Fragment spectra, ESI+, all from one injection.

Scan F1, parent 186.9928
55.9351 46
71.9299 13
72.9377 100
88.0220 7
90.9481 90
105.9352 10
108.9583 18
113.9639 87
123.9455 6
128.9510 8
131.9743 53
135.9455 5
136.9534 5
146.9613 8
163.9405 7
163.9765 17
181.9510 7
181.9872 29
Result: Reads as inorganic or metal-containing ion. Retention 15.6 min.

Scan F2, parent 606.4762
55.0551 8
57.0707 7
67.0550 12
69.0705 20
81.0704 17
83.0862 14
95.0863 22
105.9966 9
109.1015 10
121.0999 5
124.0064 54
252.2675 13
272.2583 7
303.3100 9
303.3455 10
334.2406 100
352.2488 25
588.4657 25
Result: Likely formula C33H67NO6S ([M+H]+, ion C33H68NO6S+). Retention 14.5 min.
Assigned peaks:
  55.0551 C4H7+
  57.0707 C4H9+
  67.0550 C5H7+
  69.0705 C5H9+
  81.0704 C6H9+
  83.0862 C6H11+
  95.0863 C7H11+
  105.9966 C2H4NO2S+
  109.1015 C8H13+
  124.0064 C2H6NO3S+
  272.2583 C16H34NO2+
  588.4657 C33H66NO5S+ (loss of H2O)
Candidates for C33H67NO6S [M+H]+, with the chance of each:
  CC(C)CCCCCCCCCCCC(O)C(=O)NC(CS(=O)(=O)O)C(O)CCCCCCCCCCCC(C)C (in silico) 0.07
  CCCCCCCCCCCCCCC(O)C(=O)NC(CS(=O)(=O)O)C(O)CCCCCCCCCCCCCC 0.04
  something else 0.89

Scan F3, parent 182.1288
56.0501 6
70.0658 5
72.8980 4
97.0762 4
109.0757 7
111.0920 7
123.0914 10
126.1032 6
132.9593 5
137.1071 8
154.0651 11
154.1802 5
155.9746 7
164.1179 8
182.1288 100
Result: Best ion formula, uncertain: C9H16N3O+. Retention 16.4 min.
Assigned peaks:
  56.0501 C3H6N+
  70.0658 C4H8N+
  97.0762 C5H9N2+ (loss of C4H7NO)
  109.0757 C6H9N2+ (loss of C3H7NO)
  111.0920 C6H11N2+ (loss of C3H5NO)
  123.0914 C7H11N2+ (loss of C2H5NO)
  126.1032 C6H12N3+ (loss of C3H4O)
  137.1071 C8H13N2+ (loss of CH3NO)
  164.1179 C9H14N3+ (loss of H2O)
  182.1288 precursor

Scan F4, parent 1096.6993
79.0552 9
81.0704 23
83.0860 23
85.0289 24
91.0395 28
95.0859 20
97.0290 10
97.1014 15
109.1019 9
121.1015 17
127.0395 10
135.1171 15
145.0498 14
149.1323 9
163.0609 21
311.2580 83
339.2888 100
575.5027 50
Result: Small ions: 163.0609 C6H11O5+, 145.0498 C6H9O4+, 135.1171 C10H15+, 127.0395 C6H7O3+, 121.1015 C9H13+, 109.1019 C8H13+, 97.1014 C7H13+, 97.0290 C5H5O2+, 95.0859 C7H11+, 91.0395 C3H7O3+, 85.0289 C4H5O2+, 83.0860 C6H11+, 81.0704 C6H9+. Possible markers: 163.0609 (hexose oxonium). Retention 14.5 min.

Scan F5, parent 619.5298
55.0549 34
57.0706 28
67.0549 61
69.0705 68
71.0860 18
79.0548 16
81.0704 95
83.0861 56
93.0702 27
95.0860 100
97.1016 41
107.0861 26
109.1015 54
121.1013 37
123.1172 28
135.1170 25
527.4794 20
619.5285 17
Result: Likely formula C39H70O5 ([M+H]+, ion C39H71O5+). Retention 15.0 min.
Assigned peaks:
  55.0549 C4H7+
  57.0706 C4H9+
  67.0549 C5H7+
  69.0705 C5H9+
  71.0860 C5H11+
  79.0548 C6H7+
  81.0704 C6H9+
  83.0861 C6H11+
  93.0702 C7H9+
  95.0860 C7H11+
  97.1016 C7H13+
  107.0861 C8H11+
  109.1015 C8H13+
  121.1013 C9H13+
  123.1172 C9H15+
  135.1170 C10H15+
  619.5285 precursor

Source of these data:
Species: Mastigocladus laminosus SAG 4.84
Mass spectrometer: Q Exactive HF
Study design: A panel of cyanobacterial strains was grown and sampled as culture supernatant (solid-phase extracted) and as cell pellet extract for non-targeted LC-MS/MS metabolomics. The study supports a native metabolomics screen for chymotrypsin-binding protease inhibitors. Blanks, a medium control and a QC are included.
Material: cell pellet
Method: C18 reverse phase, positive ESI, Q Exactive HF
Extract: methanol-water (4:1)
Study: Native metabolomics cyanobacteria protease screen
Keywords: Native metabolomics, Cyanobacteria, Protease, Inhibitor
